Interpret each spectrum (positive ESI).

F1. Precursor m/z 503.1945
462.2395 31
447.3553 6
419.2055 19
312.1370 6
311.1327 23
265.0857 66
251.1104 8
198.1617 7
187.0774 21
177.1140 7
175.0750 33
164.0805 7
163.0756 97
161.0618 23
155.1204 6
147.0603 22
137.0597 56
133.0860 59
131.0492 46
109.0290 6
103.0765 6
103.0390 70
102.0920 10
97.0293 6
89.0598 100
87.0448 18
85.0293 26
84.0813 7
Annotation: Ion formula probably C26H31O10+. This scan alone may not settle the call. (p = 0.70). Retention 2.3 min.
Peak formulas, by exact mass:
419.2055 = C23H31O7+ (loss of C3O3)
311.1327 = C12H23O9+
265.0857 = C17H13O3+
175.0750 = C11H11O2+
163.0756 = C10H11O2+
137.0597 = C8H9O2+
133.0860 = C6H13O3+
131.0492 = C9H7O+
109.0290 = C6H5O2+
103.0390 = C4H7O3+
97.0293 = C5H5O2+
89.0598 = C4H9O2+
87.0448 = C4H7O2+
85.0293 = C4H5O2+

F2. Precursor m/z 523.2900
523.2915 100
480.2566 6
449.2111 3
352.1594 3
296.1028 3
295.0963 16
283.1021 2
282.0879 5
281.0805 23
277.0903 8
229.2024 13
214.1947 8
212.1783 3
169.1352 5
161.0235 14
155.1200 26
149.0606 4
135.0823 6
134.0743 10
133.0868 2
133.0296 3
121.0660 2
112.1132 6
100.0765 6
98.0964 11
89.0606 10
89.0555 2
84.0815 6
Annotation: Small ions: 100.0765 C5H10NO+, 98.0964 C6H12N+, 84.0815 C5H10N+. Retention 2.3 min.

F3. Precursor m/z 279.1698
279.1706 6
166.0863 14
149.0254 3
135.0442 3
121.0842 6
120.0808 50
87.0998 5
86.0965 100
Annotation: [M+H]+ of C15H22N2O3; a weak lead is H-Leu-Phe-OH, CC(C)CC(N)C(=O)NC(Cc1ccccc1)C(=O)O or something close to it. Likely class: Carboxylic acids and derivatives. (p = 0.52). Retention 2.3 min.
Possible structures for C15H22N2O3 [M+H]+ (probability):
H-Leu-Phe-OH, CC(C)CC(N)C(=O)NC(Cc1ccccc1)C(=O)O (0.52)
H-Ile-Phe, CCC(C)C(N)C(=O)NC(Cc1ccccc1)C(=O)O (0.06)
none of these (0.42)
Peak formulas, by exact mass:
279.1706 = C15H23N2O3+ (precursor)
166.0863 = C9H12NO2+
120.0808 = C8H10N+
86.0965 = C5H12N+

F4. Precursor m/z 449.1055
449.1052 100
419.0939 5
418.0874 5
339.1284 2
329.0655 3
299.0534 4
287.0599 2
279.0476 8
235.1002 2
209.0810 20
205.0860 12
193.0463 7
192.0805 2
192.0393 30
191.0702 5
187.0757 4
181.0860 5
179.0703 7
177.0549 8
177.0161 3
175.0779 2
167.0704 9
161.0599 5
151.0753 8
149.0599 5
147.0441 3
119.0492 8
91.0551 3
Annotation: Neutral losses: CH2O to 419.0939. Formula candidates: C19H22NaO11+ (100% of fragment height). If right, neutral C19H22O11, [M+Na]+. If C19H22NaO11+: main product ions: 419.0939 C18H20NaO10+, 329.0655 C17H13O7+, 299.0534 C14H12NaO6+, 287.0599 C8H15O11+, 279.0476 C11H12NaO7+, 209.0810 C11H13O4+, 205.0860 C12H13O3+, 193.0463 C8H10NaO4+, 191.0702 C11H11O3+, 187.0757 C12H11O2+, 181.0860 C10H13O3+, 179.0703 C10H11O3+, 177.0549 C10H9O3+, 177.0161 C7H6NaO4+, 167.0704 C9H11O3+, 161.0599 C10H9O2+, 151.0753 C9H11O2+, 149.0599 C9H9O2+, 147.0441 C9H7O2+, 119.0492 C8H7O+, 91.0551 C7H7+. Retention 2.3 min.

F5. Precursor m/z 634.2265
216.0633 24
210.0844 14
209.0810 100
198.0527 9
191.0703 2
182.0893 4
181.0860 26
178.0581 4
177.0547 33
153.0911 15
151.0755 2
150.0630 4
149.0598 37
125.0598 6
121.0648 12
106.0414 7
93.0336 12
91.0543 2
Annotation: Small ions: 125.0598 C7H9O2+, 121.0648 C8H9O+, 93.0336 C6H5O+. Retention 2.3 min.

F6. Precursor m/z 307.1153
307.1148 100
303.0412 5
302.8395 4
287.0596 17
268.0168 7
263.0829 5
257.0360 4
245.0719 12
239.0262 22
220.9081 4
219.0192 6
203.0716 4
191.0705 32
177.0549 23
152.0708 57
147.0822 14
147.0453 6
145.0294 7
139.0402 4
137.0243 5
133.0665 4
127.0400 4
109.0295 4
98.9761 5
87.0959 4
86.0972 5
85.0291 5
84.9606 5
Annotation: Ion formula probably C14H20NaO6+. This scan alone may not settle the call. Retention 2.3 min.

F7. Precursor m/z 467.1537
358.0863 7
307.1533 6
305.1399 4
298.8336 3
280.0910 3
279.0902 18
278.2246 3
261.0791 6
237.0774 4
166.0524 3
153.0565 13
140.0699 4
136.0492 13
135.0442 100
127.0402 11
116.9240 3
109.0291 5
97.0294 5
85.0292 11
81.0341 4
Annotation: Ion C22H27O11+, likely [M+H]+ of C22H26O11; structure open. Another ion of the same compound would help confirm this. (p = 0.83). Retention 2.3 min.
Peak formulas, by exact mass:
307.1533 = C17H23O5+
135.0442 = C8H7O2+
109.0291 = C6H5O2+
97.0294 = C5H5O2+
85.0292 = C4H5O2+

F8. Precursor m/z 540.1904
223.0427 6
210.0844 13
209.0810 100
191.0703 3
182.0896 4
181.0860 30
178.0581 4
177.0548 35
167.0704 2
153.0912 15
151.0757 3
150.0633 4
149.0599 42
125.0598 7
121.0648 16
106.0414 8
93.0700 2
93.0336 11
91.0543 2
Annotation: Small ions: 125.0598 C7H9O2+, 121.0648 C8H9O+, 93.0336 C6H5O+. Retention 2.3 min.

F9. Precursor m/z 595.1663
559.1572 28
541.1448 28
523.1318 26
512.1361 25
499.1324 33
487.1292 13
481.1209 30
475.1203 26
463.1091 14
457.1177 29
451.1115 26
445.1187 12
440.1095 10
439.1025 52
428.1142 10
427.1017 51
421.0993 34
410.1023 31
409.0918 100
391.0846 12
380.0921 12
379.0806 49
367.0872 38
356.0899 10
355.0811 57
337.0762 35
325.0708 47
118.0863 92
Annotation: Composition C27H31O15+; not identified further. Retention 2.3 min.

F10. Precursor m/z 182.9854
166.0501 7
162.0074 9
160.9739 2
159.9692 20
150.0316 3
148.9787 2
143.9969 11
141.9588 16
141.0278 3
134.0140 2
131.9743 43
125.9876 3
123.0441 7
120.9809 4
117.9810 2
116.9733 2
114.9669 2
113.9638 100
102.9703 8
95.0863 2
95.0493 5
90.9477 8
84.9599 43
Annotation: Reads as inorganic or metal-containing ion. (p = 0.80). Retention 2.4 min.

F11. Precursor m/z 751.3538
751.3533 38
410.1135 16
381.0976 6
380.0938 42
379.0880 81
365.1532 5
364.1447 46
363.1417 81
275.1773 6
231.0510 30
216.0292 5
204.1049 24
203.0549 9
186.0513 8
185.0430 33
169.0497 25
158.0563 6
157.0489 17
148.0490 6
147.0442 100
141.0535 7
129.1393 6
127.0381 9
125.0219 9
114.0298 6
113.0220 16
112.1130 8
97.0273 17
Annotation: Small ions: 129.1393 C7H17N2+, 112.1130 C7H14N+. Retention 2.4 min.

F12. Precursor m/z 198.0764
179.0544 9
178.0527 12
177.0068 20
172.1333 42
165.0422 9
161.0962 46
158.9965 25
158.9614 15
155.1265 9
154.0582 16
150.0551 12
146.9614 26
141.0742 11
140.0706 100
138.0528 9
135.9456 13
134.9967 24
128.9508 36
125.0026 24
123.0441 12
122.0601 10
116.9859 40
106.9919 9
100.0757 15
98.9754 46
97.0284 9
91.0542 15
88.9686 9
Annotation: Ion C9H12NO4+, likely [M+H]+ of C9H11NO4; structure open. Much of the strong signal is not assigned to this ion. Retention 2.4 min.

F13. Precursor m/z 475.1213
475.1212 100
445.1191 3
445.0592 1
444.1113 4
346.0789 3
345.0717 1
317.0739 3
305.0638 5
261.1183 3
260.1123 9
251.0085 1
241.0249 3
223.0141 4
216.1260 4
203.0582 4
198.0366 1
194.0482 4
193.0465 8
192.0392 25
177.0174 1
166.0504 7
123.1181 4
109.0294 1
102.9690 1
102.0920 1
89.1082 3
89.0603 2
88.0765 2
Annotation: Neutral losses: C5H7NO3 to 346.0789. Small ions: 102.0920 C5H12NO+, 89.1082 C4H13N2+, 89.0603 C4H9O2+, 88.0765 C4H10NO+. Retention 2.4 min.

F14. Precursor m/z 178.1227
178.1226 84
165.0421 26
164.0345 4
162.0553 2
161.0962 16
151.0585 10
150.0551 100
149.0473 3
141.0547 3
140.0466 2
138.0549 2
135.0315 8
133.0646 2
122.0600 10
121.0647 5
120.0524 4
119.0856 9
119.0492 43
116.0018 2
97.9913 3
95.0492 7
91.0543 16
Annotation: Ion C11H16NO+, likely [M+H]+ of C11H15NO; structure open. Retention 2.4 min.

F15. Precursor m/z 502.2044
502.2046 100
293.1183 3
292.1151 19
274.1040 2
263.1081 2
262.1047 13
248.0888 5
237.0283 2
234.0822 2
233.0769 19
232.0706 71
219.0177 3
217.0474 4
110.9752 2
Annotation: Ion C24H33NNaO9+, likely [M+Na]+ of C24H33NO9; structure open. (p = 0.78). Retention 2.4 min.
Possible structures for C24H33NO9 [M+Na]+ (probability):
COc1cc(C(NCCO)C(CO)Oc2c(OC)cc(C=CCO)cc2OC)cc(OC)c1O (in silico) (0.20)
none of these (0.80)
Peak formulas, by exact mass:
502.2046 = C24H33NNaO9+ (precursor)
292.1151 = C13H19NNaO5+
262.1047 = C12H17NNaO4+
248.0888 = C11H15NNaO4+
232.0706 = C11H13NaO4+•
217.0474 = C10H10NaO4+

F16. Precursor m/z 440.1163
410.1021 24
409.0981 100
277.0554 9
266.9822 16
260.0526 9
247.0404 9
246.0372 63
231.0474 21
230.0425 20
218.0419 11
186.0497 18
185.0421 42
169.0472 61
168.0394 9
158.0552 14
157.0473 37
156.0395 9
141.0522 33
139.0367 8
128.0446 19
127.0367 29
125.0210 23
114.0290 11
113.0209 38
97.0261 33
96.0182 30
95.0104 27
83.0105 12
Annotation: Ion C17H23NNaO11+, likely [M+Na]+ of C17H23NO11; structure open. (p = 0.78). Retention 2.4 min.
Possible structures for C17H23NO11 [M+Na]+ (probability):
HDM2BOA-glucoside, COc1ccc2c(c1OC)OC(OC1OC(CO)C(O)C(O)C1O)C(=O)N2OC (0.44)
none of these (0.56)
Peak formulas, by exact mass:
409.0981 = C16H20NNaO10+•
277.0554 = C10H13O9+
260.0526 = C11H11NNaO5+
246.0372 = C10H9NNaO5+
231.0474 = C7H12NaO7+
230.0425 = C10H9NNaO4+
218.0419 = C9H9NNaO4+
185.0421 = C6H10NaO5+
169.0472 = C6H10NaO4+
157.0473 = C5H10NaO4+
141.0522 = C5H10NaO3+
139.0367 = C5H8NaO3+
127.0367 = C4H8NaO3+
125.0210 = C4H6NaO3+
113.0209 = C3H6NaO3+
97.0261 = C3H6NaO2+
95.0104 = C3H4NaO2+
83.0105 = C2H4NaO2+

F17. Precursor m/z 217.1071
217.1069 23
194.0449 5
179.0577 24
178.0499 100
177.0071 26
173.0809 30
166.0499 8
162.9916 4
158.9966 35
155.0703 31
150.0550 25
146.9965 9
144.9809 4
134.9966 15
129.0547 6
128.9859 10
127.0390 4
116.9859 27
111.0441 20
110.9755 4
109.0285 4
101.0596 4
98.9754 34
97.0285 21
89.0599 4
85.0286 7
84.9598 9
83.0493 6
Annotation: Composition C10H17O5+; not identified further. Another ion of the same compound would help confirm this. Much of the strong signal is not assigned to this ion. Retention 2.4 min.

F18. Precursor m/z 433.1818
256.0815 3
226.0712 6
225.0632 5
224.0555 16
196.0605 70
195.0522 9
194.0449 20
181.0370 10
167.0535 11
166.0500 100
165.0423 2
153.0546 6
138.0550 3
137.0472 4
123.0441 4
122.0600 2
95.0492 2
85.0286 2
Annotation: Ion C18H29N2O10+, likely [M+NH4]+ of C18H25NO10; structure open. (p = 0.81). Retention 2.4 min.
Peak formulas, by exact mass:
226.0712 = C10H12NO5+
224.0555 = C10H10NO5+
196.0605 = C9H10NO4+
194.0449 = C9H8NO4+
181.0370 = C8H7NO4+•
166.0500 = C8H8NO3+
153.0546 = C8H9O3+
123.0441 = C7H7O2+

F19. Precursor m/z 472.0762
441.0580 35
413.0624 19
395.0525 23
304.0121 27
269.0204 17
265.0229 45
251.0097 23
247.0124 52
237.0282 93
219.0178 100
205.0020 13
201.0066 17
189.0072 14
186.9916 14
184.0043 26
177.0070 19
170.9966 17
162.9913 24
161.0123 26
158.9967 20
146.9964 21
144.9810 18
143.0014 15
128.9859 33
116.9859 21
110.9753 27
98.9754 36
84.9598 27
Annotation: Reads as metal adduct ion. (p = 0.78). Retention 2.4 min.

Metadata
Source: Zea mays
Mass spectrometer: Q-Exactive
Preparation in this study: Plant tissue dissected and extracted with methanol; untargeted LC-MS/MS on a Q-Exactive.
Treatment: untreated control
Material: corn plant tissue
Extract: methanol
Title: Corn-Bacillus Interaction V
Keywords: Metabolomics, LC-MS/MS, Corn, Plant Microbe interaction
